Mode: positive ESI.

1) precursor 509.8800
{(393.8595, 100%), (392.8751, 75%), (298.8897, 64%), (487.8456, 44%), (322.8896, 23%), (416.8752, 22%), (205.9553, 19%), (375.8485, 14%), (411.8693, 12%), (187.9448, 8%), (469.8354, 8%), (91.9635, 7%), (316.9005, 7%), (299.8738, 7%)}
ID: Reads as inorganic or metal-containing ion. Estimated probability 0.80. It comes off at 5.4 min.

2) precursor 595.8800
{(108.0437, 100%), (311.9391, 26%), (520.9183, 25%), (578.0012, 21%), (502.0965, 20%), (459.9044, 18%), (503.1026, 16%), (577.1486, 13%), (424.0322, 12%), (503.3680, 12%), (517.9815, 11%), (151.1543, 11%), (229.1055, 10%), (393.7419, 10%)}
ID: Reads as inorganic or metal-containing ion. A better scan would help confirm this. Estimated probability 0.58. It comes off at 5.5 min.

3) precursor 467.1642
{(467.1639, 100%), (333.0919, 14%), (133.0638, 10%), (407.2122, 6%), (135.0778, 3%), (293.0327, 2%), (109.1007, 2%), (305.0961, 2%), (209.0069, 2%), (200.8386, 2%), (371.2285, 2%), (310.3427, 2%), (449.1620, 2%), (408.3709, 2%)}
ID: Best ion formula, uncertain: C24H28NaO8+. It comes off at 7.0 min.

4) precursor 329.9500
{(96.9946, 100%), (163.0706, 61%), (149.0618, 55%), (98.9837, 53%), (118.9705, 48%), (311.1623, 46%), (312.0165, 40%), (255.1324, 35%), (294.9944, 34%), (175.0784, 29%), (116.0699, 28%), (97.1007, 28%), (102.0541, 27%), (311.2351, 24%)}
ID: Small ions: 116.0699 C5H10NO2+, 102.0541 C4H8NO2+, 97.1007 C7H13+. It comes off at 7.1 min.

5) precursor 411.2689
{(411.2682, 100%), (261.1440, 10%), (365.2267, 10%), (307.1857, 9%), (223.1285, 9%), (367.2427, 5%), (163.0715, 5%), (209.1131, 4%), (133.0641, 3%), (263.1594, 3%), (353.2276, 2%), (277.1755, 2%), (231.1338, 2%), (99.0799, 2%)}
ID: Losses from the precursor: C2H6O to 365.2267. Small ions: 99.0799 C6H11O+. Tentative formulas, best first: C21H40NaO6+ (78% of fragment height). It comes off at 7.4 min.

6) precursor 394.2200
{(209.1156, 100%) C12H17O3+ (piece *C(C)(C)c1ccc(OCC(O)CO)cc1), (123.8751, 6%), (174.1342, 5%), (228.8081, 5%), (324.2271, 5%), (236.9071, 5%), (119.0088, 5%), (220.1614, 5%)}
ID: Likely Bisphenol A bis(2,3-dihydroxypropyl) ether, CC(C)(c1ccc(OCC(O)CO)cc1)c1ccc(OCC(O)CO)cc1 (C21H28O6, [M+NH4]+). A better scan would help confirm this. Estimated probability 0.90. It comes off at 7.4 min.
Structure candidates for C21H28O6 [M+NH4]+, most likely first: Bisphenol A bis(2,3-dihydroxypropyl) ether, CC(C)(c1ccc(OCC(O)CO)cc1)c1ccc(OCC(O)CO)cc1: 90%; other: 10%

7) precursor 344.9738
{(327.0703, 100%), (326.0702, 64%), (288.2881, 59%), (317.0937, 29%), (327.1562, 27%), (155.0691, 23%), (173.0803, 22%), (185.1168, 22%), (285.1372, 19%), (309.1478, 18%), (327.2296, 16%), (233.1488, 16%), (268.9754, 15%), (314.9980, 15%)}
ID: Not annotated. It comes off at 8.2 min.

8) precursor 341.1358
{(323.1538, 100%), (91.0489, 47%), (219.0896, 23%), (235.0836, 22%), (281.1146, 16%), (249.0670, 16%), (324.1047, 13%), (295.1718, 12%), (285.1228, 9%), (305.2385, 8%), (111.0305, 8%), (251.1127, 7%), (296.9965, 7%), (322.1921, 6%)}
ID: Ion formula C20H21O5+; adduct and structure open. A better scan would help confirm this. Much of the strong signal is not assigned to this ion. It comes off at 8.3 min.

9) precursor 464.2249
{(270.2043, 100%) C15H28NO3+, (226.1785, 88%) C13H24NO2+, (404.9351, 36%), (119.0847, 15%) C9H11+, (133.0839, 14%), (445.9966, 13%), (208.1678, 13%) C13H22NO+, (271.1854, 11%), (129.0529, 8%) C6H9O3+, (299.9314, 7%), (428.9671, 7%), (167.0687, 7%) C9H11O3+, (111.0438, 7%) C6H7O2+, (135.0796, 6%) C9H11O+}
ID: Best ion formula, uncertain: C24H34NO8+. A better scan would help confirm this. Estimated probability 0.71. It comes off at 8.3 min.

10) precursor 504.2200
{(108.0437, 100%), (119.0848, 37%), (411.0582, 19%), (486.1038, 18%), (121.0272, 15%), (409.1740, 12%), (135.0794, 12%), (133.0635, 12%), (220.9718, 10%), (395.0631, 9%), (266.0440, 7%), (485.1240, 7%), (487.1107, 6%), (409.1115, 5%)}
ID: Small ions: 135.0794 C9H11O+, 119.0848 C9H11+, 108.0437 C6H6NO+. It comes off at 8.4 min.

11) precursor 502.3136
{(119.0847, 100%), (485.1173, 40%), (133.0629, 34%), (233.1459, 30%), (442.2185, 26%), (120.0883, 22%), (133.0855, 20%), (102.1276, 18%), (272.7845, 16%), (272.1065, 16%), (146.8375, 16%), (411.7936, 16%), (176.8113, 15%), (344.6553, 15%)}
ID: Small ions: 133.0855 C6H13O3+, 119.0847 C9H11+, 102.1276 C6H16N+. It comes off at 8.5 min.

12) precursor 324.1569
{(213.0894, 100%) C14H13O2+, (107.0484, 89%) C7H7O+, (119.0484, 27%) C8H7O+, (121.0275, 26%) C7H5O2+, (213.0527, 25%) C13H9O3+, (297.0089, 18%), (313.0020, 12%), (214.0586, 11%), (221.1502, 11%), (229.0479, 7%), (253.1758, 6%), (133.0851, 6%), (233.1484, 5%), (305.1555, 5%)}
ID: C20H22NO3+; most likely C20H18O3 as [M+NH4]+. No structure assigned. Estimated probability 0.86. It comes off at 8.6 min.

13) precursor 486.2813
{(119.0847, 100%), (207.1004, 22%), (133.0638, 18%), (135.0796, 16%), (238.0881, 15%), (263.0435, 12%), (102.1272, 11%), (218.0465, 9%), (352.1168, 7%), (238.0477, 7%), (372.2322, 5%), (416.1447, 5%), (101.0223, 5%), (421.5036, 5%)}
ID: Small ions: 135.0796 C9H11O+, 119.0847 C9H11+, 102.1272 C6H16N+, 101.0223 C4H5O3+. It comes off at 8.6 min.

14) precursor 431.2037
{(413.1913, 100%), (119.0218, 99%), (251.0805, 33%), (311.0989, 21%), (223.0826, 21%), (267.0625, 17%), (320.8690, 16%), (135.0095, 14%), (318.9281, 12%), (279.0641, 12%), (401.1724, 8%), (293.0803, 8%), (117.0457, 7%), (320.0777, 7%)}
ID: Ion formula C24H31O7+; adduct and structure open. A better scan would help confirm this. Much of the strong signal is not assigned to this ion. It comes off at 8.7 min.

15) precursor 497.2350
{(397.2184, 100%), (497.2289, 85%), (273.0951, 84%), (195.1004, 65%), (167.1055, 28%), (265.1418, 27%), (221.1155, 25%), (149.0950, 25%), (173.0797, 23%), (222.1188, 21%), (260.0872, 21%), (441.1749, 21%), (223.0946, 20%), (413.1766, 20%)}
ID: Tentative formulas, best first: C25H37O10+ (91% of fragment height). Assuming C25H37O10+: assigned ions: 413.1766 C20H29O9+, 397.2184 C21H33O7+, 273.0951 C12H17O7+, 265.1418 C15H21O4+, 223.0946 C12H15O4+, 221.1155 C13H17O3+, 195.1004 C11H15O3+, 173.0797 C8H13O4+, 167.1055 C10H15O2+, 149.0950 C10H13O+. It comes off at 8.8 min.

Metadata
Sample origin: Homo sapiens
MS platform: LTQ Orbitrap Velos
Preparation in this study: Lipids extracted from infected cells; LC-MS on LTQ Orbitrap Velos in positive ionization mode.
Dose: MOI 5
Treatment: icSARS-CoV infection
Method: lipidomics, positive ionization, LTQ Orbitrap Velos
Time: 12 h post-infection
Material: cells
Strain: 2B4
Dataset: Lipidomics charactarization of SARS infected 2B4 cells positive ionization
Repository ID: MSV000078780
